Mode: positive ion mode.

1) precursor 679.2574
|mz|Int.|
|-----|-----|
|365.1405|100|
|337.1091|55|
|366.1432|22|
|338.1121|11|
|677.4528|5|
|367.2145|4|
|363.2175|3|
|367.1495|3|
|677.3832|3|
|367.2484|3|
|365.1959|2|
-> Tentative formulas, best first: C33H43O15+ 0.29. It comes off at 6.1 min.

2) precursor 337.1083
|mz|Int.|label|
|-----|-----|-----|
|337.1087|100|precursor|
|105.0347|27|C7H5O+ benzoyl|
|149.0618|20|C9H9O2+|
|215.0246|17||
|197.0150|10||
|106.0381|7||
|150.0650|7||
|179.0042|6||
|216.0294|4||
|198.0190|3||
|160.9943|2||
|95.0505|2|C6H7O+|
|151.0678|2||
|285.0703|2||
|219.0181|1||
|267.0584|1||
|268.0598|1||
|77.0401|1||
|180.0090|1||
|229.0498|1||
|233.0338|1||
|161.9968|1||
|286.0719|1||
|107.0399|1||
-> Likely Diethylene glycol dibenzoate, O=C(OCCOCCOC(=O)c1ccccc1)c1ccccc1 (C18H18O5, [M+Na]+). Likely class: Benzene and substituted derivatives. Confidence 0.88. It comes off at 6.0 min.
Possible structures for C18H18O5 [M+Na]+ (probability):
  Diethylene glycol dibenzoate, O=C(OCCOCCOC(=O)c1ccccc1)c1ccccc1 (0.88)
  none of these (0.12)

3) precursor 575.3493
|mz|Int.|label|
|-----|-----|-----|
|227.1307|100|C12H19O4+|
|189.1147|80|C9H17O4+|
|387.2424|66|C20H35O7+|
|125.0978|66|C8H13O+|
|369.2314|45|C20H33O6+|
|171.1040|42||
|245.1419|36||
|415.2375|26|C21H35O8+|
|557.3394|25|C29H49O10+ (loss of H2O)|
|337.1094|21||
|97.1027|20|C7H13+|
|539.3288|20|C29H47O9+ (loss of 2 H2O)|
|153.0934|17||
|397.2295|15||
|228.1340|14||
|261.1132|13|C15H17O4+|
|370.2339|11||
|143.1079|11|C8H15O2+|
|190.1190|10||
|388.2474|9||
|107.0873|9|C8H11+|
|416.2401|8||
|295.1942|7|C17H27O4+|
|126.1011|6||
|558.3414|6||
|540.3319|6||
|293.2149|5|C18H29O3+|
|338.1129|5||
-> Best ion formula, uncertain: C29H51O11+. It comes off at 5.7 min.

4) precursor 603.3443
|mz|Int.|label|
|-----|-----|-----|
|227.1308|100|C12H19O4+|
|415.2377|63|C21H35O8+|
|397.2267|60|C21H33O7+|
|189.1148|53||
|125.0978|38|C8H13O+|
|171.1042|26||
|153.0928|17|C9H13O2+|
|228.1341|15||
|416.2395|15||
|585.3341|14|C30H49O11+ (loss of H2O)|
|398.2292|14||
|245.1416|13|C12H21O5+|
|567.3229|12|C30H47O10+ (loss of 2 H2O)|
|97.1025|11|C7H13+|
|379.2168|10||
|549.3114|8|C30H45O9+ (loss of 3 H2O)|
|190.1192|6||
|586.3364|5||
|568.3277|5||
|143.1083|4|C8H15O2+|
|107.0872|4|C8H11+|
|126.1016|4||
|135.0821|3||
|305.1780|3||
|172.1067|3||
|83.0866|3||
|365.1398|3||
|380.2207|2||
-> Best ion formula, uncertain: C30H51O12+. It comes off at 5.8 min.

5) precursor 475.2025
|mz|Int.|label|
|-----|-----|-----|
|149.0614|100|C9H9O2+|
|105.0345|25|C7H5O+|
|163.0775|19|C10H11O2+|
|149.0271|11||
|473.2574|11||
|150.0660|9||
|355.1715|8|C18H27O7+|
|473.2950|7||
|361.1298|6|C19H21O7+|
|193.0888|6||
|415.1927|6||
|257.1016|5|C12H17O6+|
|233.0810|5|C13H13O4+|
|429.3386|4||
|164.0771|3||
|121.1044|3||
|133.1014|3||
|123.0827|3||
|155.1083|3||
|161.0379|3||
|275.1279|3||
|106.0386|3||
|163.1164|3||
|430.3430|3||
|223.0990|3||
|235.0954|3||
|243.0591|2||
|411.3317|2||
-> Best ion formula, uncertain: C25H31O9+. Another ion of the same compound would help confirm this. Confidence 0.72. It comes off at 5.7 min.

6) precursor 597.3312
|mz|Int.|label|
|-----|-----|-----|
|597.3320|100|precursor|
|595.3492|44||
|409.2251|22||
|227.1302|13|C12H19O4+|
|437.2206|10|C21H34NaO8+|
|410.2275|7||
|211.0959|6||
|594.3418|6||
|125.0974|5|C8H13O+|
|189.1163|5||
|387.2414|5|C20H35O7+|
|337.1101|4||
|171.1037|3|C9H15O3+|
|283.1583|3||
|183.1001|3||
|389.1743|3|C16H30NaO9+|
|123.0816|3|C8H11O+|
|351.1836|3|C19H27O6+|
|245.1437|3||
|338.1180|3||
|371.2118|2||
|153.0956|2||
|143.1074|2|C8H15O2+|
|319.1474|2||
|373.1620|2||
|369.2011|2||
|351.2166|2||
|395.2098|2|C21H31O7+|
-> Composition C29H50NaO11+; not identified further. Likely class: Glycerolipids. A better scan would help confirm this. Confidence 0.95. It comes off at 5.8 min.

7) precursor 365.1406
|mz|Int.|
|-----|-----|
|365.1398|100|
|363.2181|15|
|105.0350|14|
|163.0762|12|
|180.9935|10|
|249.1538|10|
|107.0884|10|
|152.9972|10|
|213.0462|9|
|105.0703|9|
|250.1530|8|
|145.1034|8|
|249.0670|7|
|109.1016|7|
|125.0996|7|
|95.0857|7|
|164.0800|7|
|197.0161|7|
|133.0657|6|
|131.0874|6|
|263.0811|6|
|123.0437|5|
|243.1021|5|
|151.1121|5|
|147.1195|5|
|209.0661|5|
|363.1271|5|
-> Composition C20H22NaO5+; not identified further. Another ion of the same compound would help confirm this. It comes off at 5.9 min.

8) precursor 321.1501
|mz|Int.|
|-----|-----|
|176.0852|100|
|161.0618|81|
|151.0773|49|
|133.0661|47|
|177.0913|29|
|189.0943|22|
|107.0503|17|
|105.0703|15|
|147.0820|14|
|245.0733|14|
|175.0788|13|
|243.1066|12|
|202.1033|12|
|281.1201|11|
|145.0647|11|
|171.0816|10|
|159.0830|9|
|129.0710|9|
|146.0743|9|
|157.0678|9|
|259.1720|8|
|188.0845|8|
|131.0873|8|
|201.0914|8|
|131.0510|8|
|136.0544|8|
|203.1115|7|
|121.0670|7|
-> Reads as calcium adduct ion (CaC12H27NO6+). Confidence 0.53. It comes off at 5.9 min.

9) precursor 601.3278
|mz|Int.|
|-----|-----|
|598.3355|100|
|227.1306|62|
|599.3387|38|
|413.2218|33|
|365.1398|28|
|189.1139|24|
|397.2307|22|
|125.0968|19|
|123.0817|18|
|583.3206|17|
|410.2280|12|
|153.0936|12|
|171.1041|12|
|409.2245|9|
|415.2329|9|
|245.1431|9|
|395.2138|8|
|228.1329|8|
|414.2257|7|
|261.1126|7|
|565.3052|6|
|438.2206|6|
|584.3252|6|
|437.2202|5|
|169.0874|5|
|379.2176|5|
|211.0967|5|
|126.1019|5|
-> Best ion formula, uncertain: C30H49O12+. A better scan would help confirm this. It comes off at 5.7 min.

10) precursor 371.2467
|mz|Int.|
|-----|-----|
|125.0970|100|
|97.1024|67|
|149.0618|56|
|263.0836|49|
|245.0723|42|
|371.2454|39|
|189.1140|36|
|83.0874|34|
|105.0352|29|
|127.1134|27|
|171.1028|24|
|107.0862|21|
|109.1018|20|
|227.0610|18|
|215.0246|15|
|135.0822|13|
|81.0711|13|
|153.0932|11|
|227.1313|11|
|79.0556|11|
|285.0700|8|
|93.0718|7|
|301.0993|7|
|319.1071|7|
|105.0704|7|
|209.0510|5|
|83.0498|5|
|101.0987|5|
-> Small ions: 97.1024 C7H13+, 93.0718 C7H9+, 83.0874 C6H11+, 81.0711 C6H9+, 79.0556 C6H7+. It comes off at 6.2 min.

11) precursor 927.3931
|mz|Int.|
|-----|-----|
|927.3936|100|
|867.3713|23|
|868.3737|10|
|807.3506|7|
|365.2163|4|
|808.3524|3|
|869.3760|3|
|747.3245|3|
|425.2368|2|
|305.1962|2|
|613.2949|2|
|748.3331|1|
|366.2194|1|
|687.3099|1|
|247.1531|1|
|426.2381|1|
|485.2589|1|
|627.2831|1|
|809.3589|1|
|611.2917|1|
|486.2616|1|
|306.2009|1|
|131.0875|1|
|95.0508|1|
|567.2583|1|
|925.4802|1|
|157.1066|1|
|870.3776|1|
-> Mass differences fit C2H4O2 to 867.3713, C6H12O6 to 747.3245. It comes off at 5.9 min.

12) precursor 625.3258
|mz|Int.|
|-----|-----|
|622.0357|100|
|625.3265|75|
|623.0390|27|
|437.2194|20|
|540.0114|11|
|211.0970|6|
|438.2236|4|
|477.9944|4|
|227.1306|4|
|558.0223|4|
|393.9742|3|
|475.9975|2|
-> Best ion formula, uncertain: C30H50NaO12+. A better scan would help confirm this. Much of the strong signal is not assigned to this ion. It comes off at 5.8 min.

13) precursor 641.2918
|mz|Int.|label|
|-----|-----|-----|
|641.2932|100|precursor|
|227.1306|72|C12H19O4+|
|453.1863|70|C21H34KO8+|
|471.1949|40|C21H36KO9+|
|263.0847|29||
|639.3459|26||
|335.2228|21|C20H31O4+|
|454.1878|19||
|472.1977|13||
|149.0605|12|C9H9O2+|
|415.1734|11|C18H32KO8+|
|301.0992|9||
|189.1133|9|C9H17O4+|
|245.0726|9|C16H14K+|
|337.1057|8||
|638.3515|8||
|331.1964|7||
|295.2312|6||
|623.3540|6||
|209.1248|6||
|228.1314|6||
|171.1034|5|C9H15O3+|
|213.1138|5|C11H17O4+|
|125.0976|5|C8H13O+|
|397.2329|5||
|227.0978|4||
|335.1868|4|C19H27O5+|
|319.1123|4||
-> Best ion formula, uncertain: C30H50KO12+. It comes off at 5.9 min.

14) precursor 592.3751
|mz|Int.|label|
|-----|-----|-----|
|227.1311|100||
|189.1146|64||
|387.2439|54||
|245.1412|52||
|125.0975|46|C8H13O+|
|337.1082|44||
|409.2267|39||
|171.1044|34||
|369.2332|34||
|415.2421|33||
|589.3386|30||
|397.2283|25||
|97.1023|22|C7H13+|
|589.3854|20||
|539.3341|19||
|228.1326|18||
|557.3439|18||
|153.0942|18||
|277.1844|15||
|590.3436|14||
|155.1085|14|C9H15O2+|
|107.0869|14|C8H11+|
|388.2477|13||
|338.1121|12||
|279.1561|11||
|173.1193|11|C9H17O3+|
|213.1144|11|C11H17O4+|
|437.2231|11||
-> Best ion formula, uncertain: C29H54NO11+. A better scan would help confirm this. Confidence 0.88. It comes off at 5.8 min.

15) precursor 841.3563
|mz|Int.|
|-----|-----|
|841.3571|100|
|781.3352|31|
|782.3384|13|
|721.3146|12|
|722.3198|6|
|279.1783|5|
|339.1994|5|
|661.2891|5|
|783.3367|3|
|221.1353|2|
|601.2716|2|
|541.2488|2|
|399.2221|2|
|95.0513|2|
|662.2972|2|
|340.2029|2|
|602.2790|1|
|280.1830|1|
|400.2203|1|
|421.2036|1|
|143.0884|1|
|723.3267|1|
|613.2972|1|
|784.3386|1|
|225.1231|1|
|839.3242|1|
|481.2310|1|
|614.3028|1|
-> Mass differences fit C2H4O2 to 781.3352, C6H12O6 to 661.2891. It comes off at 5.7 min.

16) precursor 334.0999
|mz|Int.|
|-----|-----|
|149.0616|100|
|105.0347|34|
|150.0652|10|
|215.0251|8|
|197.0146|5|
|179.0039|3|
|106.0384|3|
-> Unknown. It comes off at 6.0 min.

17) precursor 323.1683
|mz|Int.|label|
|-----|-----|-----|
|176.0853|100||
|161.0619|80|C10H9O2+|
|151.0773|50|C9H11O2+|
|177.0922|44|C11H13O2+|
|133.0667|43|C9H9O+|
|107.0498|30|C7H7O+|
|189.0934|21|C12H13O2+|
|175.0786|18||
|323.1676|16|precursor|
|321.2082|13||
|243.1035|12|C15H15O3+ (loss of C6H8)|
|281.1209|12|C18H17O3+ (loss of C3H6)|
|147.0831|12||
|105.0706|11|C8H9+|
|202.1005|11||
|201.0948|11||
|146.0741|11||
|162.0658|10||
|259.1724|10||
|185.0984|10|C13H13O+|
|267.1060|9||
|159.0845|9||
|188.0857|9||
|129.0710|9|C10H9+|
|227.1088|8|C15H15O2+ (loss of C6H8O)|
|115.0550|8|C9H7+|
|203.1101|8||
|145.0672|7||
-> Best ion formula, uncertain: C21H23O3+. A better scan would help confirm this. Confidence 0.73. It comes off at 5.9 min.

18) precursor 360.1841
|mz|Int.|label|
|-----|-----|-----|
|149.0615|100|C9H9O2+|
|105.0346|32|C7H5O+|
|150.0652|11||
|106.0381|2||
-> Best ion formula, uncertain: C20H26NO5+. Confidence 0.53. It comes off at 6.1 min.

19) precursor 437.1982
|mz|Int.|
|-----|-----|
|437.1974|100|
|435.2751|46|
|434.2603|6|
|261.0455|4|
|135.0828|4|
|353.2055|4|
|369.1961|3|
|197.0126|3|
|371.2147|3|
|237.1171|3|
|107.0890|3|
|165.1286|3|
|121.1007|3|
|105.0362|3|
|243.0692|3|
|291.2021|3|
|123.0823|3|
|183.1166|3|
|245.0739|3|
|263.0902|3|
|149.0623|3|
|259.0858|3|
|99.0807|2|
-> Best ion formula, uncertain: C24H30NaO6+. A better scan would help confirm this. It comes off at 5.8 min.

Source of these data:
Species: Homo sapiens
MS platform: maXis
Preparation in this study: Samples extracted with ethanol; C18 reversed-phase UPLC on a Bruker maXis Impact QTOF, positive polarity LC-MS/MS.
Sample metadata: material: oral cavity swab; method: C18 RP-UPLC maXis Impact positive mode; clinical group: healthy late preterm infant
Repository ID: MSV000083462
